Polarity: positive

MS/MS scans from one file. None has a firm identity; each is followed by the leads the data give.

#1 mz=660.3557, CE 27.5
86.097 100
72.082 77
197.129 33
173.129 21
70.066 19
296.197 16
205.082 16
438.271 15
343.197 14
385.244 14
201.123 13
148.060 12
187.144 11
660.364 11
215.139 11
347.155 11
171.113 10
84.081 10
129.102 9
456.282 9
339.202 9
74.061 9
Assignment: Fragments with one fitting formula: 173.129 C8H17N2O2+, 171.113 C8H15N2O2+, 129.102 C6H13N2O+, 86.097 C5H12N+, 84.081 C5H10N+. Possible markers: 86.097 (leucine or isoleucine immonium). Formula: undetermined. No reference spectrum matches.

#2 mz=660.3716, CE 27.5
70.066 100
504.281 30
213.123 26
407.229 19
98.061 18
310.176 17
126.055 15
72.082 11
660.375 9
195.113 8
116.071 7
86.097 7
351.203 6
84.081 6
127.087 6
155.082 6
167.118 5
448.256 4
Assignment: Ion formula probably C32H50N7O8+. This spectrum alone may not be enough to confirm it.
Peak assignments: 70.066: C4H8N+; 72.082: C4H10N+; 84.081: C5H10N+; 86.097: C5H12N+; 98.061: C5H8NO+; 116.071: C5H10NO2+; 126.055: C6H8NO2+; 127.087: C6H11N2O+; 155.082: C7H11N2O2+; 167.118: C9H15N2O+; 195.113: C10H15N2O2+; 213.123: C10H17N2O3+; 448.256: C22H34N5O5+; 504.281: C25H38N5O6+; 660.375: C32H50N7O8+ (precursor)
Possible structures for C32H49N7O8 [M+H]+ (probability): CC(C)CC(N)C(=O)NC(CCC(N)=O)C(=O)NC(Cc1ccccc1)C(=O)N1CCCC1C(=O)NC(C(=O)NCC(=O)O)C(C)C (in silico), p=10%; other, p=90%

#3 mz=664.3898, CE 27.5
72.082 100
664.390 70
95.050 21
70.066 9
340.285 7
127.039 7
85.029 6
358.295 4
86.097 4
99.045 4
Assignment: Fragments with one fitting formula: 127.039 C6H7O3+, 95.050 C6H7O+, 85.029 C4H5O2+. Formula: undetermined. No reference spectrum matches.

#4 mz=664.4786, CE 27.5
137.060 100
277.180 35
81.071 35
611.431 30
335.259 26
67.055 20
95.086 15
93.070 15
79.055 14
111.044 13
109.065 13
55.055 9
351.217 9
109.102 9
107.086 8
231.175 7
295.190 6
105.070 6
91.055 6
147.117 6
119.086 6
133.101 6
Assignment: Ion C38H66NO8+, likely [M+NH4]+ of C38H62O8; structure open.
Peak assignments: 55.055: C4H7+; 67.055: C5H7+; 79.055: C6H7+; 81.071: C6H9+; 91.055: C7H7+; 93.070: C7H9+; 95.086: C7H11+; 105.070: C8H9+; 107.086: C8H11+; 109.065: C7H9O+; 109.102: C8H13+; 111.044: C6H7O2+; 119.086: C9H11+; 133.101: C10H13+; 137.060: C8H9O2+; 147.117: C11H15+; 231.175: C16H23O+; 277.180: C17H25O3+; 295.190: C17H27O4+; 335.259: C21H35O3+; 351.217: C20H31O5+; 611.431: C38H59O6+ loss of 2 H2O + NH3

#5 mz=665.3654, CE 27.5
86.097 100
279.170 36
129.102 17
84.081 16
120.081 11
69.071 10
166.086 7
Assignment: Fragments with one fitting formula: 129.102 C6H13N2O+, 120.081 C8H10N+, 86.097 C5H12N+, 84.081 C5H10N+. Possible markers: 86.097 (leucine or isoleucine immonium), 84.081 (lysine or pipecolate immonium). Tentative formulas, best first: C34H53N2O11+ (78% of fragment height). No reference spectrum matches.

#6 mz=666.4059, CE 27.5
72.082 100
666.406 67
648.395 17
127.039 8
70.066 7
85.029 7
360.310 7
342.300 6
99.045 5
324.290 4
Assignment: Fragments with one fitting formula: 127.039 C6H7O3+, 99.045 C5H7O2+, 85.029 C4H5O2+. Formula: undetermined. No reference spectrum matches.

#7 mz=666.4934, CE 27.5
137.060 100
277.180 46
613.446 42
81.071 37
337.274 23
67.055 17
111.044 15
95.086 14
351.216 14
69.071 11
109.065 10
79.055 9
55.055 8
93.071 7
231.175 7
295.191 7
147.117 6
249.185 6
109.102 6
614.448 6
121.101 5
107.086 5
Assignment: Ion C38H68NO8+, likely [M+NH4]+ of C38H64O8; structure open.
Peak assignments: 55.055: C4H7+; 67.055: C5H7+; 69.071: C5H9+; 79.055: C6H7+; 81.071: C6H9+; 93.071: C7H9+; 95.086: C7H11+; 107.086: C8H11+; 109.065: C7H9O+; 109.102: C8H13+; 111.044: C6H7O2+; 121.101: C9H13+; 137.060: C8H9O2+; 147.117: C11H15+; 231.175: C16H23O+; 249.185: C16H25O2+; 277.180: C17H25O3+; 295.191: C17H27O4+; 337.274: C21H37O3+; 351.216: C20H31O5+; 613.446: C38H61O6+ loss of 2 H2O + NH3

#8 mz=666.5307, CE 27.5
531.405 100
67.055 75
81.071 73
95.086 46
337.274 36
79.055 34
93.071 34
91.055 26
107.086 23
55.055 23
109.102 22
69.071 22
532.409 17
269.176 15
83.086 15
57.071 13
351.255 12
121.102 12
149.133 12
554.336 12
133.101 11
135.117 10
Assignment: Fragments with one fitting formula: 149.133 C11H17+, 135.117 C10H15+, 133.101 C10H13+, 121.102 C9H13+, 109.102 C8H13+, 107.086 C8H11+, 95.086 C7H11+, 93.071 C7H9+, 91.055 C7H7+. Possible markers: 91.055 (benzyl or tropylium). Formula: undetermined. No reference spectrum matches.

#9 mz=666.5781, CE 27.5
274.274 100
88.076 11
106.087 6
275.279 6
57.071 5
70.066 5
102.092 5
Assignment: Tentative formulas, best first: C39H76N3O5+ (63% of fragment height). Under C39H76N3O5+: fragments: 274.274 C16H36NO2+, 106.087 C4H12NO2+, 102.092 C5H12NO+, 88.076 C4H10NO+, 70.066 C4H8N+, 57.071 C4H9+. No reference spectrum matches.

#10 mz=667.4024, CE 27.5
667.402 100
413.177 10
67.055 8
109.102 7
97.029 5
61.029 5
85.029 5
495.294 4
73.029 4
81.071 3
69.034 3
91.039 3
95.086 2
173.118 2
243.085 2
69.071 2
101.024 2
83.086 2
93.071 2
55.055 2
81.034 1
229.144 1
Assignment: Fragments with one fitting formula: 173.118 C9H17O3+, 109.102 C8H13+, 101.024 C4H5O3+, 97.029 C5H5O2+, 95.086 C7H11+, 93.071 C7H9+, 91.039 C3H7O3+, 85.029 C4H5O2+, 81.071 C6H9+, 81.034 C5H5O+. Formula: undetermined. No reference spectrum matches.

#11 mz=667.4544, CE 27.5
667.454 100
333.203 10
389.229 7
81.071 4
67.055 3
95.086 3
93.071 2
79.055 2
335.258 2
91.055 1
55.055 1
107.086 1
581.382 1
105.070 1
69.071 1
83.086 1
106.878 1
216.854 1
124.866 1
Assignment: Ion formula probably C39H64NaO7+.
Peak assignments: 55.055: C4H7+; 67.055: C5H7+; 79.055: C6H7+; 81.071: C6H9+; 83.086: C6H11+; 91.055: C7H7+; 93.071: C7H9+; 95.086: C7H11+; 105.070: C8H9+; 107.086: C8H11+; 333.203: C18H30NaO4+; 335.258: C21H35O3+; 581.382: C34H54NaO6+ loss of C5H10O; 667.454: C39H64NaO7+ (precursor)

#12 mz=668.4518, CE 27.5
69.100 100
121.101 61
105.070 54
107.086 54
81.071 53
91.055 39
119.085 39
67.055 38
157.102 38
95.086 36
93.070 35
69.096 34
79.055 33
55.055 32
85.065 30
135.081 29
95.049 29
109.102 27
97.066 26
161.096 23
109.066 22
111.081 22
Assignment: Fragments with one fitting formula: 157.102 C12H13+, 135.081 C9H11O+, 121.101 C9H13+, 111.081 C7H11O+, 109.102 C8H13+, 107.086 C8H11+, 105.070 C8H9+, 95.086 C7H11+, 95.049 C6H7O+, 93.070 C7H9+, 91.055 C7H7+, 85.065 C5H9O+. Possible markers: 91.055 (benzyl or tropylium). Formula: undetermined. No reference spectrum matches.

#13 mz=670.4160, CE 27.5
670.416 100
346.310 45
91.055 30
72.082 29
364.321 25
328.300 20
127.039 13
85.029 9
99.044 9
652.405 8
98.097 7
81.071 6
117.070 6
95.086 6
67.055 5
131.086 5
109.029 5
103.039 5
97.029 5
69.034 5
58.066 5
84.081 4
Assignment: Ion formula probably C35H60NO11+.
Peak assignments: 58.066: C3H8N+; 67.055: C5H7+; 69.034: C4H5O+; 72.082: C4H10N+; 81.071: C6H9+; 84.081: C5H10N+; 85.029: C4H5O2+; 91.055: C7H7+; 95.086: C7H11+; 97.029: C5H5O2+; 98.097: C6H12N+; 99.044: C5H7O2+; 103.039: C4H7O3+; 109.029: C6H5O2+; 117.070: C9H9+; 127.039: C6H7O3+; 131.086: C10H11+; 328.300: C23H38N+; 346.310: C23H40NO+; 364.321: C23H42NO2+; 652.405: C35H58NO10+ loss of H2O; 670.416: C35H60NO11+ (precursor)

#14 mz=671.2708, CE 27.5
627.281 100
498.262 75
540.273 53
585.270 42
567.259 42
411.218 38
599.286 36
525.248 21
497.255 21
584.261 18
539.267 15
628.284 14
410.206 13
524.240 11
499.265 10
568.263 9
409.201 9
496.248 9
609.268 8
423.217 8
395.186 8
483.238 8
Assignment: Ion formula probably C36H39N4O9+.
Peak assignments: 395.186: C24H27O5+; 409.201: C25H29O5+; 410.206: C20H30N2O7+•; 423.217: C26H31O5+; 524.240: C28H34N3O7+; 540.273: C32H36N4O4+•; 599.286: C34H39N4O6+ loss of C2O3; 627.281: C35H39N4O7+ loss of CO2

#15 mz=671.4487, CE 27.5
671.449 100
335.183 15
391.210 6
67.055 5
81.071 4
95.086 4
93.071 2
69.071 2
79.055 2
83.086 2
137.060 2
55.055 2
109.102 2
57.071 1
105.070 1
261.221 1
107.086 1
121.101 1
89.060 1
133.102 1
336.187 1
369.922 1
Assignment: Fragments with one fitting formula: 137.060 C8H9O2+, 133.102 C10H13+, 121.101 C9H13+, 109.102 C8H13+, 107.086 C8H11+, 105.070 C8H9+, 95.086 C7H11+, 93.071 C7H9+, 89.060 C4H9O2+, 83.086 C6H11+. Formula: undetermined. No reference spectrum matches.

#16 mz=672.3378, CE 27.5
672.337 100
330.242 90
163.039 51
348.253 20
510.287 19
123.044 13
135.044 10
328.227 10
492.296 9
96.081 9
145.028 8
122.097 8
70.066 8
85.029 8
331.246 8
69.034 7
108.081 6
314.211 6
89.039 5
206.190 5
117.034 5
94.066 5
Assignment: Losses from the precursor: C6H10O5 to 510.287. Fragments with one fitting formula: 123.044 C7H7O2+, 122.097 C8H12N+, 108.081 C7H10N+, 96.081 C6H10N+, 94.066 C6H8N+, 89.039 C7H5+, 85.029 C4H5O2+. Formula: undetermined. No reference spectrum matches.

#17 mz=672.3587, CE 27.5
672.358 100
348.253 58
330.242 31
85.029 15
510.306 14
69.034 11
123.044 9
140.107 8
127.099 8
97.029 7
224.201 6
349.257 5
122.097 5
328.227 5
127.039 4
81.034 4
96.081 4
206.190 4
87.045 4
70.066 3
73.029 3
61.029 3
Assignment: Losses from the precursor: C6H10O5 to 510.306, C12H20O10 to 348.253. Tentative formulas, best first: C33H54NO13+ (86% of fragment height). Under C33H54NO13+: peaks explained: 510.306 C27H44NO8+, 348.253 C21H34NO3+, 330.242 C21H32NO2+, 328.227 C21H30NO2+, 224.201 C14H26NO+, 206.190 C14H24N+, 127.039 C6H7O3+, 123.044 C7H7O2+, 97.029 C5H5O2+, 87.045 C4H7O2+, 85.029 C4H5O2+, 81.034 C5H5O+, 73.029 C3H5O2+, 69.034 C4H5O+, 61.029 C2H5O2+. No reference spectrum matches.

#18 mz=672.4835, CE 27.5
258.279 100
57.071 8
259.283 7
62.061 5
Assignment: Tentative formulas, best first: C40H66NO7+ (52% of fragment height). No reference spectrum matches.

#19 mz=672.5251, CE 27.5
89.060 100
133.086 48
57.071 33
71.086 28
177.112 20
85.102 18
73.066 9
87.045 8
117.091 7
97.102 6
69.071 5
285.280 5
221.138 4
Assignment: [M+NH4]+ of C34H70O11; a weak lead is CCCCCCCCCCCCCCOCCOCCOCCOCCOCCOCCOCCOCCOCCOCCO or something close to it.
Peak assignments: 57.071: C4H9+; 69.071: C5H9+; 71.086: C5H11+; 73.066: C4H9O+; 85.102: C6H13+; 87.045: C4H7O2+; 89.060: C4H9O2+; 97.102: C7H13+; 117.091: C6H13O2+; 133.086: C6H13O3+; 177.112: C8H17O4+; 285.280: C18H37O2+
Possible structures for C34H70O11 [M+NH4]+ (probability): CCCCCCCCCCCCCCOCCOCCOCCOCCOCCOCCOCCOCCOCCOCCO, p=59%; other, p=41%

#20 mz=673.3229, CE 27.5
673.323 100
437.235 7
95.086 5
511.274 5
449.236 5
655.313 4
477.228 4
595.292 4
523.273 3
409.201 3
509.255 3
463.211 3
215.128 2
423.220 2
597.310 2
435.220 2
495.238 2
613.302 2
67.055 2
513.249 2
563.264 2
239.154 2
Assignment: Losses from the precursor: H2O to 655.313, C2H4O2 to 613.302. Fragments with one fitting formula: 95.086 C7H11+. Tentative formulas, best first: C37H45N4O8+ (96% of fragment height). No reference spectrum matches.

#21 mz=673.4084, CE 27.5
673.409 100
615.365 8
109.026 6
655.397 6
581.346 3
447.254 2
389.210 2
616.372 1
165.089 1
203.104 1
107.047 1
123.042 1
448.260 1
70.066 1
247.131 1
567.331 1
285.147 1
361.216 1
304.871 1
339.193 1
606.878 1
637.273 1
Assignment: Formula: undetermined. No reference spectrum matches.

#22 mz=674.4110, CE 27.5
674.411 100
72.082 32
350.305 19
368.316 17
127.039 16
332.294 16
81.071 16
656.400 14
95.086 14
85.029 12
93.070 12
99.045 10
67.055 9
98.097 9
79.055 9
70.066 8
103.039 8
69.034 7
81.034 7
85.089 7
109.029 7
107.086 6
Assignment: Ion formula probably C34H60NO12+.
Peak assignments: 67.055: C5H7+; 69.034: C4H5O+; 70.066: C4H8N+; 72.082: C4H10N+; 79.055: C6H7+; 81.034: C5H5O+; 81.071: C6H9+; 85.029: C4H5O2+; 93.070: C7H9+; 95.086: C7H11+; 98.097: C6H12N+; 99.045: C5H7O2+; 103.039: C4H7O3+; 107.086: C8H11+; 109.029: C6H5O2+; 127.039: C6H7O3+; 350.305: C22H40NO2+; 368.316: C22H42NO3+; 656.400: C34H58NO11+ loss of H2O; 674.411: C34H60NO12+ (precursor)
Possible structures for C34H56O12 [M+NH4]+ (probability): C=CC(C)(CCC1C(=C)CCC2C(C)(C)C(OC3OC(COC(C)=O)C(O)C(O)C3O)CCC12C)OC1OC(C)C(O)C(O)C1O, p=14%; other, p=86%
